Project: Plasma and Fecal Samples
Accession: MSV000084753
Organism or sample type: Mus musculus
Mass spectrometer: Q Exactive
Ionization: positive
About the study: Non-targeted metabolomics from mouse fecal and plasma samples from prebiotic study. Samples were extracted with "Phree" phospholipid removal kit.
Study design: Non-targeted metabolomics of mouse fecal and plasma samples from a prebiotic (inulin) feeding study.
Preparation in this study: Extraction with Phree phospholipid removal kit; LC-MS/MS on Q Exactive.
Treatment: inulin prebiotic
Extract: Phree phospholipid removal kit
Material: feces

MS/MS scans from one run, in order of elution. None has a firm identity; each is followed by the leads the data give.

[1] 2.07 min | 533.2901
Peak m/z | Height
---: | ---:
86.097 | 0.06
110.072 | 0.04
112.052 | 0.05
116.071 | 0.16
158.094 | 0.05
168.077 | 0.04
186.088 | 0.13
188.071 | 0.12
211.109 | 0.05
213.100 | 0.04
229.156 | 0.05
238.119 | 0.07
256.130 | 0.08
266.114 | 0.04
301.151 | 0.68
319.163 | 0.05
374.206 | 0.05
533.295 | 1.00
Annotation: By mass alone: 116.071 C5H10NO2+, 86.097 C5H12N+.

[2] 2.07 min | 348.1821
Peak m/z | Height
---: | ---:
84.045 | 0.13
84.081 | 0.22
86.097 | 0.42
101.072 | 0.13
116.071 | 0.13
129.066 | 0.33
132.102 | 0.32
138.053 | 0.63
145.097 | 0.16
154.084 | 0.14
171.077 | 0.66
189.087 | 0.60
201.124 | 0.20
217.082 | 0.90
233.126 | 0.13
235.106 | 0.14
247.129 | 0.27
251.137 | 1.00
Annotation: By mass alone: 145.097 C6H13N2O2+, 129.066 C5H9N2O2+, 116.071 C5H10NO2+, 101.072 C4H9N2O+, 86.097 C5H12N+, 84.081 C5H10N+, 84.045 C4H6NO+. Often a marker: 86.097 (leucine or isoleucine immonium), 84.081 (lysine or pipecolate immonium); isomers are possible.

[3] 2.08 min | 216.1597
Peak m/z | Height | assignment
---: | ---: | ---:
88.111 | 0.06 | 
96.080 | 0.02 | 
100.111 | 0.03 | 
110.059 | 0.04 | 
111.043 | 0.03 | 
124.076 | 0.05 | 
128.071 | 0.12 | C6H10NO2+ (C5H12O lost)
129.055 | 0.02 | C6H9O3+ (C5H13N lost)
142.050 | 0.02 | 
142.086 | 0.07 | C7H12NO2+ (C4H10O lost)
142.123 | 0.02 | C8H16NO+ (C3H6O2 lost)
146.081 | 0.02 | C6H12NO3+ (C5H10 lost)
156.138 | 0.02 | C9H18NO+ (C2H4O2 lost)
158.118 | 0.02 | C8H16NO2+ (C3H6O lost)
160.097 | 0.07 | C7H14NO3+ (C4H8 lost)
198.113 | 0.03 | 
198.149 | 0.21 | C11H20NO2+ (H2O lost)
216.160 | 1.00 | precursor
Annotation: Likely formula C11H21NO3 ([M+H]+, ion C11H22NO3+).

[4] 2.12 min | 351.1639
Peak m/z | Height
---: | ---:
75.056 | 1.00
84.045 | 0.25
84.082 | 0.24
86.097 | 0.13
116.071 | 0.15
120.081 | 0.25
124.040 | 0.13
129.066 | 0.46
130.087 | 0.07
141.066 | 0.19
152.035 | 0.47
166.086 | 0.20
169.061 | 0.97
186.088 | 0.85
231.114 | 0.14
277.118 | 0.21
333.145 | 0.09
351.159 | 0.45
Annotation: By mass alone: 169.061 C7H9N2O3+, 141.066 C6H9N2O2+, 130.087 C6H12NO2+, 129.066 C5H9N2O2+, 124.040 C6H6NO2+, 120.081 C8H10N+, 116.071 C5H10NO2+, 86.097 C5H12N+, 84.082 C5H10N+, 84.045 C4H6NO+, 75.056 C2H7N2O+. Often a marker: 120.081 (phenylalanine immonium), 84.082 (lysine or pipecolate immonium), 84.045 (glutamate or glutamine fragment); isomers are possible.

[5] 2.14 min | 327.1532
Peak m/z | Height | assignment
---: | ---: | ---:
84.082 | 0.03 | C5H10N+
86.097 | 0.04 | C5H12N+
116.071 | 0.04 | C5H10NO2+
154.084 | 0.16 | C6H13NNaO2+
168.064 | 0.09 | C6H11NNaO3+
170.043 | 0.35 | C5H9NNaO4+
183.150 | 0.03 | 
184.153 | 0.05 | 
196.058 | 0.03 | 
211.106 | 0.04 | C8H16N2NaO3+
211.144 | 0.03 | 
212.148 | 0.06 | 
213.124 | 0.08 | C10H17N2O3+
214.069 | 0.82 | C7H13NNaO5+
214.127 | 0.13 | 
255.132 | 0.05 | C10H20N2NaO4+ (C3H4O2 lost)
283.127 | 0.24 | C11H20N2NaO5+ (C2H4O lost)
327.153 | 1.00 | precursor
Annotation: Likely formula C13H24N2O6 ([M+Na]+, ion C13H24N2NaO6+).

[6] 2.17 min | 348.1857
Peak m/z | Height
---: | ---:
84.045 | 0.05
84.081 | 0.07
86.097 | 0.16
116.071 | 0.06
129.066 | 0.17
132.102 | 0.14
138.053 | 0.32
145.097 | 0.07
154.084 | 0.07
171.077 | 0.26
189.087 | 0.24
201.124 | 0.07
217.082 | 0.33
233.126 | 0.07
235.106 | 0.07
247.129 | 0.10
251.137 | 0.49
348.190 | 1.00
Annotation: By mass alone: 145.097 C6H13N2O2+, 132.102 C6H14NO2+, 129.066 C5H9N2O2+, 116.071 C5H10NO2+, 86.097 C5H12N+, 84.081 C5H10N+, 84.045 C4H6NO+. Often a marker: 86.097 (leucine or isoleucine immonium); isomers are possible.

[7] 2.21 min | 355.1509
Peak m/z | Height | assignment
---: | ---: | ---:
84.082 | 0.17 | C5H10N+
85.040 | 0.12 | C3H5N2O+
108.045 | 0.26 | C6H6NO+
116.071 | 0.12 | C5H10NO2+
120.081 | 0.16 | C8H10N+
122.060 | 0.15 | C7H8NO+
150.055 | 0.20 | C8H8NO2+
152.071 | 0.64 | C8H10NO2+
164.071 | 0.45 | C9H10NO2+
166.087 | 0.14 | C9H12NO2+
170.081 | 0.48 | C8H12NO3+
182.081 | 0.35 | C9H12NO3+
255.113 | 0.36 | C15H15N2O2+
301.119 | 1.00 | C16H17N2O4+ (3 H2O lost)
302.103 | 0.09 | C16H16NO5+ (2 H2O + NH3 lost)
319.129 | 0.18 | C16H19N2O5+ (2 H2O lost)
337.141 | 0.10 | C16H21N2O6+ (H2O lost)
338.135 | 0.08 | 
Annotation: Likely formula C16H22N2O7 ([M+H]+, ion C16H23N2O7+).

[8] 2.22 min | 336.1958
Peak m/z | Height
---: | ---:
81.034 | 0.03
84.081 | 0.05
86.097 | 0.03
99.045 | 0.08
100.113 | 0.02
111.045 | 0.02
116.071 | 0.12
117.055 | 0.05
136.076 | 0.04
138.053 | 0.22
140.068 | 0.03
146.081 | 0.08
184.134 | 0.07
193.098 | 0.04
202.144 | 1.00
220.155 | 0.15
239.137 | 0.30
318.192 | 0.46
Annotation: By mass alone: 146.081 C6H12NO3+, 116.071 C5H10NO2+, 99.045 C5H7O2+.

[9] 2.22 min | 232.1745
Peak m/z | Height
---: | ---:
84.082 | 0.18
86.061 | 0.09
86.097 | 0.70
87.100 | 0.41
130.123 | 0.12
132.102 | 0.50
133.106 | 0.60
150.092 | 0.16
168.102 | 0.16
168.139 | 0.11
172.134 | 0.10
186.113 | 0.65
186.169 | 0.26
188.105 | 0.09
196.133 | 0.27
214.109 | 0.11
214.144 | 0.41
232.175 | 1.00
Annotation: Likely formula C11H22N2O3 ([M+H]+, ion C11H23N2O3+). The selected precursor is its M+1 isotope peak.

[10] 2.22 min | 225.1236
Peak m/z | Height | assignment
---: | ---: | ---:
112.037 | 0.02 | 
161.108 | 0.41 | C10H13N2+ (CH2O2 + H2O lost)
207.113 | 1.00 | C11H15N2O2+ (H2O lost)
208.153 | 0.01 | 
225.124 | 0.23 | precursor
Annotation: Likely formula C11H16N2O3 ([M+H]+, ion C11H17N2O3+).

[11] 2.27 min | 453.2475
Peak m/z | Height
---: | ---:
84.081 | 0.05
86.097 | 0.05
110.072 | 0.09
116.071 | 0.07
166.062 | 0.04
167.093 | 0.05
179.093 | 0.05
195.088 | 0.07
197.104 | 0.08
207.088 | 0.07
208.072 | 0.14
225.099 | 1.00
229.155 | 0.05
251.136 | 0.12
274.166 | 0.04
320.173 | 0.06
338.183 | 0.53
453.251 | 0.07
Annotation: By mass alone: 116.071 C5H10NO2+, 84.081 C5H10N+.

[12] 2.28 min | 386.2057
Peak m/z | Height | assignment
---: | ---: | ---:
84.081 | 0.16 | C5H10N+
86.097 | 0.09 | C5H12N+
105.071 | 0.07 | C8H9+
110.072 | 0.13 | C5H8N3+
114.067 | 0.38 | C4H8N3O+
116.071 | 0.44 | C5H10NO2+
156.077 | 0.06 | C6H10N3O2+
166.098 | 0.30 | C8H12N3O+
184.109 | 0.05 | C8H14N3O2+
212.104 | 0.09 | C9H14N3O3+
225.136 | 0.13 | 
229.130 | 0.24 | C9H17N4O3+
236.128 | 0.16 | C13H18NO3+
271.141 | 0.22 | C11H19N4O4+
323.172 | 0.15 | C15H23N4O4+ (CH5NO2 lost)
340.191 | 0.09 | 
368.176 | 0.11 | 
386.202 | 1.00 | precursor
Annotation: Likely formula C16H27N5O6 ([M+H]+, ion C16H28N5O6+).

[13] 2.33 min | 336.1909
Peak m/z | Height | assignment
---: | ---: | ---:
84.082 | 0.02 | C5H10N+
86.097 | 0.02 | C5H12N+
99.045 | 0.02 | C5H7O2+
111.045 | 0.03 | C6H7O2+
116.071 | 0.12 | C5H10NO2+
136.076 | 0.04 | C8H10NO+
138.053 | 0.28 | C5H9NNaO2+
140.068 | 0.04 | C5H11NNaO2+
146.081 | 0.02 | C6H12NO3+
150.052 | 0.02 | 
184.133 | 0.02 | C10H18NO2+
193.097 | 0.05 | C10H13N2O2+
202.144 | 0.28 | C10H20NO3+
220.155 | 0.05 | C10H22NO4+
237.121 | 0.02 | 
239.137 | 0.45 | C10H20N2NaO3+ (C5H7NO lost)
318.191 | 0.14 | 
336.190 | 1.00 | precursor
Annotation: Tentative composition C15H27N3NaO4+.

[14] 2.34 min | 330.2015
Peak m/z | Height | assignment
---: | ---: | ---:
84.045 | 0.03 | 
84.081 | 0.10 | C5H10N+
86.097 | 0.59 | C5H12N+
99.045 | 0.06 | C5H7O2+
116.071 | 1.00 | C5H10NO2+
129.102 | 0.06 | C6H13N2O+
142.123 | 0.18 | C8H16NO+
152.107 | 0.05 | C9H14NO+
169.134 | 0.03 | 
182.081 | 0.07 | C9H12NO3+
187.144 | 0.31 | C9H19N2O2+
199.108 | 0.03 | 
215.139 | 0.24 | C10H19N2O3+
217.119 | 0.20 | C9H17N2O4+
227.103 | 0.06 | C10H15N2O4+
277.071 | 0.04 | 
312.194 | 0.05 | C15H26N3O4+ (H2O lost)
330.198 | 0.06 | 
Annotation: [M+H]+ of C15H27N3O5; a weak lead is Ile-Thr-Pro, CCC(C)C(N)C(=O)NC(C(=O)N1CCCC1C(=O)O)C(C)O or something close to it. Class: Carboxylic acids and derivatives.
Structure candidates for C15H27N3O5 [M+H]+, most likely first: Ile-Thr-Pro, CCC(C)C(N)C(=O)NC(C(=O)N1CCCC1C(=O)O)C(C)O (0.25) | Leu-Thr-Pro, CC(C)CC(N)C(=O)NC(C(=O)N1CCCC1C(=O)O)C(C)O (0.13) | not listed (0.62)

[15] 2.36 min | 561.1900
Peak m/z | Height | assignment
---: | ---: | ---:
84.081 | 0.06 | C5H10N+
86.097 | 0.04 | C5H12N+
116.071 | 0.03 | C5H10NO2+
126.055 | 0.04 | C6H8NO2+
129.103 | 0.05 | C6H13N2O+
138.055 | 0.20 | C7H8NO2+
168.066 | 0.04 | C8H10NO3+
208.059 | 0.03 | C8H11NNaO4+
226.069 | 0.15 | C8H13NNaO5+
244.079 | 0.08 | C8H15NNaO6+
268.079 | 0.13 | C10H15NNaO6+
286.090 | 0.15 | C10H17NNaO7+
316.101 | 0.25 | C11H19NNaO8+
388.120 | 0.04 | 
471.160 | 0.12 | 
489.170 | 0.33 | C18H30N2NaO12+ (C3H4O2 lost)
543.174 | 0.04 | 
561.191 | 1.00 | precursor
Annotation: Likely formula C21H34N2O14 ([M+Na]+, ion C21H34N2NaO14+).
Structure candidates for C21H34N2O14 [M+Na]+, most likely first: (DAG)(NAM)-None, CC(=O)NC1C(OC2C(CO)OC(O)C(NC(C)=O)C2OC(C)C(=O)O)OC(COC(C)=O)C(O)C1O (0.19) | CC(=O)NC1C(OC2C(CO)OC(O)C(NC(C)=O)C2OC(C)C(=O)O)OC(CO)C(OC(C)=O)C1O (in silico) (0.03) | not listed (0.78)
